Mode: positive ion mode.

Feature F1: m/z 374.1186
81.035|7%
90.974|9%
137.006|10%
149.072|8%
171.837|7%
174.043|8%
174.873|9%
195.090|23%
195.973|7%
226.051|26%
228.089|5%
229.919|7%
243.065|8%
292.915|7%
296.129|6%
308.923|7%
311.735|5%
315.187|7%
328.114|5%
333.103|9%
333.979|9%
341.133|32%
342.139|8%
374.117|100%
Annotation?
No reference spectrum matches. Candidate ion formulas, none certain: C18H20N3O4S+ (score 0.56, explains 61%). If right, neutral C18H19N3O4S, [M+H]+. If C18H20N3O4S+: assigned ions: 328.114 C17H18N3O2S+, 296.129 C18H18NO3+, 243.065 C14H11O4+, 195.090 C13H11N2+, 149.072 C8H9N2O+, 137.006 C7H5OS+, 81.035 C5H5O+. Losses from the precursor: CH2O2 to 328.114. Elutes at 3.1 min.

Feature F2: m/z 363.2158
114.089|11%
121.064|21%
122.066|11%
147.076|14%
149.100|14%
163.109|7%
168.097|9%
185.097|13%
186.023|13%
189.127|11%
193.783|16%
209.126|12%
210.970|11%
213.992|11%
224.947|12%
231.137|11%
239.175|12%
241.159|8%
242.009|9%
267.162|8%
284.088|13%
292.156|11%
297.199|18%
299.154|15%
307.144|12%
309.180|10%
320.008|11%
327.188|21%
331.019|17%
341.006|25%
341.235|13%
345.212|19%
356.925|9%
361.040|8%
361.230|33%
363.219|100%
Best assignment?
Best ion formula, uncertain: C21H31O5+. A better scan would help confirm this. Some main peaks are unassigned, so the spectrum may be mixed. Elutes at 3.1 min.

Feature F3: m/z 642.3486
80.946|18%
201.167|21%
252.919|32%
259.145|13% = C20H19+
268.214|16%
285.121|15%
295.174|16% = C13H27O7+
332.932|25%
337.247|41%
338.251|21%
338.273|18%
338.759|14%
347.253|14%
355.263|26% = C24H35O2+
383.180|22%
412.284|70% = C26H38NO3+
413.292|21% = C23H41O6+
422.244|15%
430.293|100% = C26H40NO4+
431.226|15% = C21H35O9+
433.303|13%
448.291|55% = C22H42NO8+
449.304|13% = C30H41O3+
450.310|14% = C22H44NO8+
466.314|85% = C26H44NO6+
467.330|22%
469.330|15% = C30H45O4+
486.256|16% = C20H40NO12+
521.132|13%
545.101|17%
568.960|16%
581.114|19%
603.027|14%
608.888|17%
625.340|22%
626.198|16%
What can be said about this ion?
Best ion formula, uncertain: C32H52NO12+. A better scan would help confirm this. Elutes at 3.2 min.
Chance of each structure for C32H51NO12 [M+H]+: CC(CCC(=O)NCC(=O)O)C1CCC2C3C(O)CC4CC(OC5OC(C(=O)O)C(O)C(O)C5O)CCC4(C)C3CC(O)C12C: 24%; CC(CCC(=O)NCC(=O)O)C1CCC2C3CCC4CC(OC5OC(C(=O)O)C(O)C(O)C5O)CC(O)C4(C)C3CC(O)C12C: 4%; other: 72%

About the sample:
Species: Homo sapiens
Mass spectrometer: maXis
Preparation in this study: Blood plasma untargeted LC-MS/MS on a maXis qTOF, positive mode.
Sample metadata: material: blood plasma; clinical group: after antibiotics; time: 300 min after dosing; method: LC-MS/MS positive mode maXis; treatment: probe drugs (omeprazole, dextromethorphan, caffeine, midazolam)
Title: INN - Drug Metabolism Blood
